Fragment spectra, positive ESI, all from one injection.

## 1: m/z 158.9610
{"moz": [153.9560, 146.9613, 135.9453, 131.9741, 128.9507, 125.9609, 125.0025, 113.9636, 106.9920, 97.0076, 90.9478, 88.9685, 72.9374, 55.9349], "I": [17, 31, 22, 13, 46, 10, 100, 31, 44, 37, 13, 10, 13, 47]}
Reads as inorganic or metal-containing ion. RT = 126 s

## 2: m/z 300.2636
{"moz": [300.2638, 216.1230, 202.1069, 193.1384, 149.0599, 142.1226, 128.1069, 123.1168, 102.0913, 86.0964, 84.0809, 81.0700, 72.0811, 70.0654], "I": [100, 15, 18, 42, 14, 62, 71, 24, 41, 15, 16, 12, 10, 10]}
Fragments with one fitting formula: 123.1168 C9H15+, 86.0964 C5H12N+, 84.0809 C5H10N+, 81.0700 C6H9+, 72.0811 C4H10N+, 70.0654 C4H8N+. RT = 127 s

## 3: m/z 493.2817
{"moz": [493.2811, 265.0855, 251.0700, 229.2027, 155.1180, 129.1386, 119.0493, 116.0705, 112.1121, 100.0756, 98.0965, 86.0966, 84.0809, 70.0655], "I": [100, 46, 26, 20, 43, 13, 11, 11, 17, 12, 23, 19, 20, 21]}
Tentatively O=C1C2c3cc(ccc3OC2c2ccc(O)cc2)C2CC(O)=NCCCN1CCCCNCCCN2 or a related isomer (C28H36N4O4, [M+H]+). RT = 127 s.
Chance of each structure for C28H36N4O4 [M+H]+: O=C1C2c3cc(ccc3OC2c2ccc(O)cc2)C2CC(O)=NCCCN1CCCCNCCCN2 (35%); O=C1CC2NCCCNCCCCN(CCCN1)C(=O)C=Cc1ccc(O)c(c1)Oc1ccc2cc1 (12%); O=C1CC2NCCCNCCCCN(CCCN1)C(=O)C1c3c(cccc32)OC1c1ccc(O)cc1 (11%); O=C1CC2NCCCCNCCCN(CCCN1)C(=O)C1c3cc2ccc3OC1c1ccc(O)cc1 (6%); other (36%)
Peak assignments: 70.0655 C4H8N+; 84.0809 C5H10N+; 86.0966 C5H12N+; 98.0965 C6H12N+; 100.0756 C5H10NO+; 112.1121 C7H14N+; 116.0705 C5H10NO2+; 119.0493 C8H7O+; 129.1386 C7H17N2+; 155.1180 C8H15N2O+; 229.2027 C11H25N4O+; 251.0700 C16H11O3+; 265.0855 C17H13O3+; 493.2811 C28H37N4O4+ (precursor)

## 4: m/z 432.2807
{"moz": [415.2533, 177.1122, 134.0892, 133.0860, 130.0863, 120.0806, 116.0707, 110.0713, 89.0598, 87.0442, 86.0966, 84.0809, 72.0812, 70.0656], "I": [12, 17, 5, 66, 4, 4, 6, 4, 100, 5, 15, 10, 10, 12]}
Likely Nonaethylene glycol, OCCOCCOCCOCCOCCOCCOCCOCCOCCO (C18H38O10, [M+NH4]+). Class: Organooxygen compounds. RT = 127 s.
Chance of each structure for C18H38O10 [M+NH4]+: Nonaethylene glycol, OCCOCCOCCOCCOCCOCCOCCOCCOCCO (83%); other (17%)
Peak assignments: 87.0442 C4H7O2+; 89.0598 C4H9O2+ (piece *CCOCCO); 133.0860 C6H13O3+ (piece *CCOCCOCCO); 177.1122 C8H17O4+ (piece *CCOCCOCCOCCO); 415.2533 C18H39O10+ loss of NH3

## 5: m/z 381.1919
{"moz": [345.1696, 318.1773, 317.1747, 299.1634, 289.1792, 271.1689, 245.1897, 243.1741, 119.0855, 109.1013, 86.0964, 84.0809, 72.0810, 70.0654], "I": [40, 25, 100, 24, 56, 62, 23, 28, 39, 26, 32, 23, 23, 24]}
Losses from the precursor: 2 H2O to 345.1696, CH2O2 + H2O to 317.1747. Formula candidates: C21H25N4O3+, score 0.68. If right, neutral C21H24N4O3, [M+H]+. If C21H25N4O3+: peaks explained: 345.1696 C21H21N4O+, 317.1747 C20H21N4+, 299.1634 C19H23O3+, 271.1689 C18H23O2+, 243.1741 C17H23O+, 119.0855 C9H11+, 109.1013 C8H13+, 86.0964 C5H12N+, 84.0809 C5H10N+, 72.0810 C4H10N+, 70.0654 C4H8N+. RT = 127 s

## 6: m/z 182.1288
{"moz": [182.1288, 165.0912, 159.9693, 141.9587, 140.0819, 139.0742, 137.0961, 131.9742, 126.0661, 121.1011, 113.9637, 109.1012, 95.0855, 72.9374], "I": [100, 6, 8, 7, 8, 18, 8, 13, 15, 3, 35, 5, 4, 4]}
C9H16N3O+; most likely C9H15N3O as [M+H]+. No structure assigned. RT = 127 s

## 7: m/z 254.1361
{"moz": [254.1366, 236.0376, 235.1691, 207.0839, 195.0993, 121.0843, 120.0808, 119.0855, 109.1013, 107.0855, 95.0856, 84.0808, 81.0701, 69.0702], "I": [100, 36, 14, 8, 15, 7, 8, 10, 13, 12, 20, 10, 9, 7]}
The ion is C11H21NNaO4+. This ion alone may not settle the call. RT = 128 s.
Peak assignments: 69.0702 C5H9+; 81.0701 C6H9+; 84.0808 C5H10N+; 95.0856 C7H11+; 107.0855 C8H11+; 109.1013 C8H13+; 119.0855 C9H11+; 120.0808 C8H10N+; 195.0993 C9H16NaO3+ loss of C2H5NO; 254.1366 C11H21NNaO4+ (precursor)

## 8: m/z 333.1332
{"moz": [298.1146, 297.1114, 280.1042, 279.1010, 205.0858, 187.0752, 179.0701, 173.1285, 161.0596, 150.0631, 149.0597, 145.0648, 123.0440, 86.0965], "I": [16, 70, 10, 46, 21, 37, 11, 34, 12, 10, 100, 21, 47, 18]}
Losses from the precursor: 2 H2O to 297.1114, 3 H2O to 279.1010, C6H10O4 to 187.0752. Fragments with one fitting formula: 86.0965 C5H12N+. RT = 129 s

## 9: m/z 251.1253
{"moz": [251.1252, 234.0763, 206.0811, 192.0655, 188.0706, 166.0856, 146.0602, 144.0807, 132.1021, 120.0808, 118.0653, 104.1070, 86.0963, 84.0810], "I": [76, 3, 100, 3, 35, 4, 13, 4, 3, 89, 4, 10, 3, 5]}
Fragments with one fitting formula: 120.0808 C8H10N+, 104.1070 C5H14NO+. RT = 129 s

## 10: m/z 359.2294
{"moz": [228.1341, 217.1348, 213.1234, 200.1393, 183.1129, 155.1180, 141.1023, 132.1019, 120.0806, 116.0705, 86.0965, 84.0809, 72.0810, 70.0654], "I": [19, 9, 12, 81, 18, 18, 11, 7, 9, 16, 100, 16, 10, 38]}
Tentatively Asn-Leu-Ile, CCC(C)C(NC(=O)C(CC(C)C)NC(=O)C(N)CC(N)=O)C(=O)O or a related isomer (C16H30N4O5, [M+H]+). Class: Polypeptides. RT = 129 s.
Peak assignments: 70.0654 C4H8N+; 72.0810 C4H10N+; 84.0809 C5H10N+; 86.0965 C5H12N+; 116.0705 C5H10NO2+; 120.0806 C8H10N+; 132.1019 C6H14NO2+; 141.1023 C7H13N2O+; 155.1180 C8H15N2O+; 183.1129 C9H15N2O2+; 200.1393 C9H18N3O2+; 213.1234 C10H17N2O3+; 217.1348 C13H17N2O+; 228.1341 C10H18N3O3+

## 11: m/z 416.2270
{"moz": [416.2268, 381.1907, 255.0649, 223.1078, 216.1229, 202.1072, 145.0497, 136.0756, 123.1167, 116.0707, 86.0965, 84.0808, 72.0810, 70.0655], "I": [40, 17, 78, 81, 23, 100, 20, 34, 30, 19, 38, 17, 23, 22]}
Ion formula probably C20H34NO8+. A better scan would help confirm this. RT = 130 s.
Peak assignments: 123.1167 C9H15+; 145.0497 C6H9O4+; 202.1072 C9H16NO4+; 216.1229 C10H18NO4+; 381.1907 C20H29O7+ loss of H2O + NH3; 416.2268 C20H34NO8+ (precursor)

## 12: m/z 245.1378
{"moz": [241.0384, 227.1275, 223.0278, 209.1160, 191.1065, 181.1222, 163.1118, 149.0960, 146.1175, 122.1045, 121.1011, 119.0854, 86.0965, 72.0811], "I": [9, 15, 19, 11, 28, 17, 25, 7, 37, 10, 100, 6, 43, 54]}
Losses from the precursor: H2O to 227.1275. Formula candidates: C13H17N4O+, score 0.61. If right, neutral C13H16N4O, [M+H]+. If C13H17N4O+: fragments: 227.1275 C13H15N4+, 163.1118 C11H15O+, 149.0960 C10H13O+, 119.0854 C9H11+, 86.0965 C5H12N+, 72.0811 C4H10N+. RT = 132 s

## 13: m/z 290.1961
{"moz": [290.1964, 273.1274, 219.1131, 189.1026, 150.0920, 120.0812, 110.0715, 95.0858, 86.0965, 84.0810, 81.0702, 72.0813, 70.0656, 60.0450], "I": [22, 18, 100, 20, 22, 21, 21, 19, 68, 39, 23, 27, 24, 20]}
Ion formula probably C14H28NO5+. This ion alone may not settle the call. RT = 132 s.
Peak assignments: 60.0450 C2H6NO+; 70.0656 C4H8N+; 72.0813 C4H10N+; 81.0702 C6H9+; 84.0810 C5H10N+; 86.0965 C5H12N+; 95.0858 C7H11+; 120.0812 C8H10N+; 150.0920 C9H12NO+; 290.1964 C14H28NO5+ (precursor)

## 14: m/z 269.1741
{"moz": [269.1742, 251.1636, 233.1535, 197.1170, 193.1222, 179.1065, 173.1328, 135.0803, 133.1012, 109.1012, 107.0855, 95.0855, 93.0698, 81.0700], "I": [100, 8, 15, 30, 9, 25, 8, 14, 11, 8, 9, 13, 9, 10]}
Losses from the precursor: H2O to 251.1636, 2 H2O to 233.1535. Fragments with one fitting formula: 133.1012 C10H13+, 109.1012 C8H13+, 107.0855 C8H11+, 95.0855 C7H11+, 93.0698 C7H9+, 81.0700 C6H9+. RT = 133 s

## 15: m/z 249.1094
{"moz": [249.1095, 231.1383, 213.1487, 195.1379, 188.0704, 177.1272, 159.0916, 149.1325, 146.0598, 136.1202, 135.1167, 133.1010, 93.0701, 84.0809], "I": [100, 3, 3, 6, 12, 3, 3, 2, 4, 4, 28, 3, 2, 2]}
C12H18NaO4+; most likely C12H18O4 as [M+Na]+. No structure assigned. RT = 133 s.
Peak assignments: 93.0701 C7H9+; 133.1010 C10H13+; 135.1167 C10H15+; 249.1095 C12H18NaO4+ (precursor)

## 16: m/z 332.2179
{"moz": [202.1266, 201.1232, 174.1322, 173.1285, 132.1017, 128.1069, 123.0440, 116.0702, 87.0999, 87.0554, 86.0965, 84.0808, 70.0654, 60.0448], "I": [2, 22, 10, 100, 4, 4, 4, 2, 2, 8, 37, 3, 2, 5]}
Tentatively Ser-Ile-Leu, CCC(C)C(NC(=O)C(N)CO)C(=O)NC(CC(C)C)C(=O)O or a related isomer (C15H29N3O5, [M+H]+). Class: Carboxylic acids and derivatives. RT = 135 s.
Chance of each structure for C15H29N3O5 [M+H]+: Ser-Ile-Ile, CCC(C)C(NC(=O)C(NC(=O)C(N)CO)C(C)CC)C(=O)O (16%); Ser-Ile-Leu, CCC(C)C(NC(=O)C(N)CO)C(=O)NC(CC(C)C)C(=O)O (10%); Ser-Leu-Leu, CC(C)CC(NC(=O)C(CC(C)C)NC(=O)C(N)CO)C(=O)O (4%); Ser-Leu-Ile, CCC(C)C(NC(=O)C(CC(C)C)NC(=O)C(N)CO)C(=O)O (4%); other (66%)
Peak assignments: 60.0448 C2H6NO+; 86.0965 C5H12N+; 87.0554 C3H7N2O+; 128.1069 C7H14NO+; 132.1017 C6H14NO2+; 173.1285 C8H17N2O2+; 201.1232 C9H17N2O3+

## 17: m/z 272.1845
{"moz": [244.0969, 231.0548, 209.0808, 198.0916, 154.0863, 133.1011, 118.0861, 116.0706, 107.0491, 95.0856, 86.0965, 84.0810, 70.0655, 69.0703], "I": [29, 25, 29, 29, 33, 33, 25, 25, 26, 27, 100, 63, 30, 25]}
Ion formula probably C14H26NO4+. RT = 135 s.
Peak assignments: 69.0703 C5H9+; 70.0655 C4H8N+; 84.0810 C5H10N+; 86.0965 C5H12N+; 95.0856 C7H11+; 107.0491 C7H7O+; 116.0706 C5H10NO2+; 118.0861 C5H12NO2+; 133.1011 C10H13+; 154.0863 C8H12NO2+

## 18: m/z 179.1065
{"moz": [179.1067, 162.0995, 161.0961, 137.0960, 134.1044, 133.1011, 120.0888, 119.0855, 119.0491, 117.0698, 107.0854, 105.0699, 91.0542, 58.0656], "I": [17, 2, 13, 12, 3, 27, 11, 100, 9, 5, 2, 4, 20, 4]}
C11H15O2+; most likely C11H14O2 as [M+H]+. No structure assigned. RT = 136 s.
Peak assignments: 91.0542 C7H7+ loss of C4H8O2; 105.0699 C8H9+ loss of C3H6O2; 117.0698 C9H9+ loss of C2H6O2; 119.0491 C8H7O+ loss of C3H8O; 119.0855 C9H11+ loss of C2H4O2; 133.1011 C10H13+ loss of CH2O2; 137.0960 C9H13O+ loss of C2H2O; 161.0961 C11H13O+ loss of H2O; 179.1067 C11H15O2+ (precursor)

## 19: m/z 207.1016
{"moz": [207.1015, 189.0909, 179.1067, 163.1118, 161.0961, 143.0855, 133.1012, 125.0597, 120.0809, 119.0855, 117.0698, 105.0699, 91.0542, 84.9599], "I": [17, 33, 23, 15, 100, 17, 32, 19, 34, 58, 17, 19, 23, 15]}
Losses from the precursor: H2O to 189.0909, CO to 179.1067, CH2O2 to 161.0961, C2H2O3 to 133.1012. Fragments with one fitting formula: 143.0855 C11H11+, 133.1012 C10H13+, 119.0855 C9H11+, 117.0698 C9H9+, 105.0699 C8H9+, 91.0542 C7H7+. RT = 136 s

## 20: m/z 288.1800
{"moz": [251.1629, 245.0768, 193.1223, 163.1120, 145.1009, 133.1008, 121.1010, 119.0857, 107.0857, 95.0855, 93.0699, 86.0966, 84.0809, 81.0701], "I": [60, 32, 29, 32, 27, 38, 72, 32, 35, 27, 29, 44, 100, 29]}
Ion formula probably C14H26NO5+. RT = 136 s.
Peak assignments: 81.0701 C6H9+; 93.0699 C7H9+; 95.0855 C7H11+; 107.0857 C8H11+; 119.0857 C9H11+; 133.1008 C10H13+; 145.1009 C11H13+; 163.1120 C11H15O+; 193.1223 C12H17O2+ loss of C2H9NO3

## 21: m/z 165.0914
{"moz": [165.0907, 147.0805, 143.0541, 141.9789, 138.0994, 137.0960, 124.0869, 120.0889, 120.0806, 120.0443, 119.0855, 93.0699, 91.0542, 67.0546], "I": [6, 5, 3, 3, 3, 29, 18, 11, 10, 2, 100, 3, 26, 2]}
Losses from the precursor: CO to 137.0960, CH2O2 to 119.0855. Formula candidates: C10H13O2+, score 0.88. If C10H13O2+: peaks explained: 147.0805 C10H11O+, 137.0960 C9H13O+, 119.0855 C9H11+, 91.0542 C7H7+. RT = 136 s

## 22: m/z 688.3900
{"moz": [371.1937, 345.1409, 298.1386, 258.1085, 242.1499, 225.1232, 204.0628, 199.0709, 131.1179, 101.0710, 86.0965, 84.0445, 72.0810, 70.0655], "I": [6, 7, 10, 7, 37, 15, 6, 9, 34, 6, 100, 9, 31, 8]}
C30H54N7O11+; most likely C30H53N7O11 as [M+H]+. No structure assigned. Class: Carboxylic acids and derivatives. RT = 137 s.
Peak assignments: 70.0655 C4H8N+; 72.0810 C4H10N+; 84.0445 C4H6NO+; 86.0965 C5H12N+; 101.0710 C4H9N2O+; 131.1179 C6H15N2O+; 199.0709 C8H11N2O4+; 225.1232 C11H17N2O3+; 242.1499 C11H20N3O3+

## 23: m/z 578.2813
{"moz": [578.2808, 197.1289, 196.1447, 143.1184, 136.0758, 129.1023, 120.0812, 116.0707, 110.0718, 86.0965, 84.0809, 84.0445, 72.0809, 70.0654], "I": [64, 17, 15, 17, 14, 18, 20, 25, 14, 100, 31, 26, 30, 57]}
C25H41N5NaO9+; most likely C25H41N5O9 as [M+Na]+. No structure assigned. A better scan would help confirm this. RT = 137 s.
Peak assignments: 70.0654 C4H8N+; 72.0809 C4H10N+; 84.0445 C4H6NO+; 84.0809 C5H10N+; 86.0965 C5H12N+; 110.0718 C5H8N3+; 116.0707 C5H10NO2+; 120.0812 C8H10N+; 129.1023 C6H13N2O+; 136.0758 C8H10NO+; 143.1184 C7H15N2O+; 196.1447 C10H18N3O+; 578.2808 C25H41N5NaO9+ (precursor)

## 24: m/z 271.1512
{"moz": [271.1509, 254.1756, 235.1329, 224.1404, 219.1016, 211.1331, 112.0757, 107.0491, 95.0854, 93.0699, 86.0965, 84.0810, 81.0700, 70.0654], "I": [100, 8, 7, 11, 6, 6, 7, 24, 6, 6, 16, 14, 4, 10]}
Ion formula probably C10H19N6O3+. This spectrum alone may not be enough to confirm it. RT = 137 s.
Peak assignments: 70.0654 C4H8N+; 81.0700 C6H9+; 84.0810 C5H10N+; 86.0965 C5H12N+; 112.0757 C6H10NO+; 271.1509 C10H19N6O3+ (precursor)

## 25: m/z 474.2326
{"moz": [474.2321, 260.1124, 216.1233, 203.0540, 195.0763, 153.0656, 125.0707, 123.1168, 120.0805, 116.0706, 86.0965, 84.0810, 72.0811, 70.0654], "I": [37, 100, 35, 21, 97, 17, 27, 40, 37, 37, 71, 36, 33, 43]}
Fragments with one fitting formula: 123.1168 C9H15+, 120.0805 C8H10N+, 116.0706 C5H10NO2+, 86.0965 C5H12N+, 84.0810 C5H10N+, 72.0811 C4H10N+, 70.0654 C4H8N+. RT = 138 s

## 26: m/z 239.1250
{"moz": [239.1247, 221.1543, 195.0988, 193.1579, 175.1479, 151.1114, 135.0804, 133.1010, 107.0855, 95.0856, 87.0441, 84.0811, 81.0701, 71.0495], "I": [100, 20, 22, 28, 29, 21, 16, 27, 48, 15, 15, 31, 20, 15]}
Fragments with one fitting formula: 95.0856 C7H11+, 87.0441 C4H7O2+, 81.0701 C6H9+. RT = 138 s

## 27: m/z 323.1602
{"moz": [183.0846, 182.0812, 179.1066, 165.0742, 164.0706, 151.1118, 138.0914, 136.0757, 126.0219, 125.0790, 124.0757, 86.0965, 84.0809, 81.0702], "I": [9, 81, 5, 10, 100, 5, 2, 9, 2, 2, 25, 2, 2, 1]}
Ion formula probably C16H23N2O5+. RT = 138 s.
Peak assignments: 124.0757 C7H10NO+; 136.0757 C8H10NO+; 151.1118 C10H15O+; 164.0706 C9H10NO2+; 179.1066 C11H15O2+; 182.0812 C9H12NO3+

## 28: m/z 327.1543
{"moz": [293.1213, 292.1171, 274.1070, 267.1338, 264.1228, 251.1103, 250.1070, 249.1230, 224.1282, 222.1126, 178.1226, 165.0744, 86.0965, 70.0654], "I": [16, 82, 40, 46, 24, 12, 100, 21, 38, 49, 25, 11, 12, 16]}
Ion formula probably C15H23N2O6+. RT = 139 s.
Peak assignments: 70.0654 C4H8N+; 86.0965 C5H12N+; 165.0744 C6H13O5+; 178.1226 C11H16NO+; 222.1126 C12H16NO3+; 224.1282 C12H18NO3+; 249.1230 C13H17N2O3+ loss of C2H6O3; 250.1070 C13H16NO4+ loss of C2H7NO2; 264.1228 C14H18NO4+ loss of CH5NO2; 267.1338 C13H19N2O4+ loss of C2H4O2; 274.1070 C15H16NO4+ loss of 2 H2O + NH3; 292.1171 C15H18NO5+ loss of H2O + NH3

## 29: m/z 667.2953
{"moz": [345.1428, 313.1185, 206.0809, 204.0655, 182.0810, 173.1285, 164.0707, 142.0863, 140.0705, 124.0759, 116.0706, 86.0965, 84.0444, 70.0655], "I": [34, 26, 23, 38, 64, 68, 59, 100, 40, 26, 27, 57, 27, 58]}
Ion formula probably C34H43N4O10+. RT = 139 s.
Peak assignments: 70.0655 C4H8N+; 84.0444 C4H6NO+; 86.0965 C5H12N+; 116.0706 C5H10NO2+; 124.0759 C7H10NO+; 140.0705 C7H10NO2+; 142.0863 C7H12NO2+; 164.0707 C9H10NO2+; 173.1285 C8H17N2O2+; 182.0810 C9H12NO3+; 204.0655 C11H10NO3+; 206.0809 C11H12NO3+; 313.1185 C17H17N2O4+

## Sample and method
Sample origin: Mus musculus
Instrument: Q Exactive
Study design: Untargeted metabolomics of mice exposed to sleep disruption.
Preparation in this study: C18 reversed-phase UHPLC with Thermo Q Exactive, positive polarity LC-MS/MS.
Treatment: sleep disruption (group not specified)
Strain: C57BL/6N
Method: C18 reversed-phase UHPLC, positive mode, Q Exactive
Data set: ONR MouseStudy
